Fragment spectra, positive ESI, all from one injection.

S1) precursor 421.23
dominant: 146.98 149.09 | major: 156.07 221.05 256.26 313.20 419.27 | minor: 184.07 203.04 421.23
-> Ion formula probably C18H39NaO7P+. This scan alone may not settle the call. Observed at 6.5 min.

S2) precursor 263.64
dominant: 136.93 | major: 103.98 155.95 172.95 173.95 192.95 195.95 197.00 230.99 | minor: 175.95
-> Likely inorganic or metal-containing ion. (p = 0.65). Observed at 6.6 min.

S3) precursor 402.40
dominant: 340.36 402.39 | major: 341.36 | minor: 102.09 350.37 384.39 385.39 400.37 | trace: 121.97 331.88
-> Ion formula probably C24H52NO3+. (p = 0.54). Observed at 6.6 min.
Ranked candidates: 2-[2-(2-hydroxyethoxy)ethyl-octadecylamino]ethanol, CCCCCCCCCCCCCCCCCCN(CCO)CCOCCO as [M+H]+ 0.09; tris(2-hydroxyethyl)-octadecylazanium, CCCCCCCCCCCCCCCCCC[N+](CCO)(CCO)CCO as [M]+ 0.04; other 0.87

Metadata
Study organism: Bryozoan and Tunicates
Mass spectrometer: maXis
Preparation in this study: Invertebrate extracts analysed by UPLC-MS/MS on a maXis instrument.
Study design: Extracts of bryozoan and tunicate invertebrates from a reef were profiled by UPLC-MS/MS for molecular networking.
Run details: method: UPLC-MS/MS, maXis; material: invertebrate extract (bryozoan or tunicate)
Study: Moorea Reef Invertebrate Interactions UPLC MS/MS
